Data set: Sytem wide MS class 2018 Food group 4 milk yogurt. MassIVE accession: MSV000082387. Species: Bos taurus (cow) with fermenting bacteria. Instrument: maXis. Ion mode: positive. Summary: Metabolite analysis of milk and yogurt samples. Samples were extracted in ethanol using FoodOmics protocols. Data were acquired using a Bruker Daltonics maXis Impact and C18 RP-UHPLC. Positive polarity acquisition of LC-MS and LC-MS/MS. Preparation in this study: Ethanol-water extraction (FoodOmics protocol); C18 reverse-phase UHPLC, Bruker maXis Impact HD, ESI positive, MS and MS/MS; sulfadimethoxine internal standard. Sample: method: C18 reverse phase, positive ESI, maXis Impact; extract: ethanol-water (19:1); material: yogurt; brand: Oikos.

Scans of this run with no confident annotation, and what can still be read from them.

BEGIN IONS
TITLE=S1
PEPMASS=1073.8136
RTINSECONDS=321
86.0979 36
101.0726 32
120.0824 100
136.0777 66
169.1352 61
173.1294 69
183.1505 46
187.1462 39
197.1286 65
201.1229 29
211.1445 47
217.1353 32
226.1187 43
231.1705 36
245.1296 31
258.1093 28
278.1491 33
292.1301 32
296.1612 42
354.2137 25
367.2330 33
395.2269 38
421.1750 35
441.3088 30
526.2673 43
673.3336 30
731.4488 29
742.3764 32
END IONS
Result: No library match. Formula: undetermined. Low-mass fragments fit 173.1294 C8H17N2O2+, 169.1352 C9H17N2O+.

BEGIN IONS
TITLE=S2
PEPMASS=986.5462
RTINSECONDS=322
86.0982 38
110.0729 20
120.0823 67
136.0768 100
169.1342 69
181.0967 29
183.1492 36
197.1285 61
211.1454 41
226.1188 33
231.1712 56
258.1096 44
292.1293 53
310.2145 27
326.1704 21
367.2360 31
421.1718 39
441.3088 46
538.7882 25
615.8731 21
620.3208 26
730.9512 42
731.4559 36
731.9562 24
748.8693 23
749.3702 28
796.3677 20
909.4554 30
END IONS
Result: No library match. Formula: undetermined. Low-mass fragments fit 136.0768 C8H10NO+.

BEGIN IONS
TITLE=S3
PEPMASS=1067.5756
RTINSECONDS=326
86.0983 36
120.0815 100 C8H10N+
136.0766 69 C8H10NO+
169.1357 50
183.1510 33 C10H19N2O+
197.1294 49 C10H17N2O2+
211.1447 37 C11H19N2O2+
215.1390 25
216.1010 21 C9H10N7+
217.1353 50 C13H17N2O+
226.1179 38
226.1555 29 C11H20N3O2+
231.1703 55
245.1283 30
258.1094 24 C10H16N3O5+
278.1508 27 C14H20N3O3+
292.1292 32
296.1634 25
310.2135 23 C16H28N3O3+
326.1716 21
367.2365 34
395.2298 34
441.3090 26
526.2652 23
583.3257 26
638.3471 21
673.3322 20
714.3862 21
END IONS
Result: [M+H]+ of C52H78N10O14; a weak lead is CCC(C)C(NC(=O)C(CCC(N)=O)NC(=O)C1CCCN1C(=O)C(Cc1ccccc1)NC(=O)C(CO)NC(=O)C(CC(C)C)NC(=O)C(CO)NC(=O)C(CC(C)C)NC(=O)C(N)Cc1ccc(O)cc1)C(=O)O or something close to it. Confidence 0.52.

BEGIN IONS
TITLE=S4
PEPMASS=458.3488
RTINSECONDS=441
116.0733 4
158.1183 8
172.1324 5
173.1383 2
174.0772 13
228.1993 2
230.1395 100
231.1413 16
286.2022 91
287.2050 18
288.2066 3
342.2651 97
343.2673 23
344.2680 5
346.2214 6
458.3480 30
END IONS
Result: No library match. Ranked ion formulas (unconfirmed): C25H48NO6+ (score 0.60, explains 57%). Under C25H48NO6+: fragments: 342.2651 C19H36NO4+, 286.2022 C15H28NO4+, 230.1395 C11H20NO4+, 174.0772 C7H12NO4+, 158.1183 C8H16NO2+.

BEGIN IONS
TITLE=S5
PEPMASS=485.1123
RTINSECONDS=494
225.0482 9
227.0366 5 C8H10F3O2S+
300.0624 5
301.0608 11
485.1132 100 C23H21F3N2NaO3S+ precursor
END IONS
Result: Tentative composition C23H21F3N2NaO3S+. This ion alone may not settle the call. Confidence 0.90.
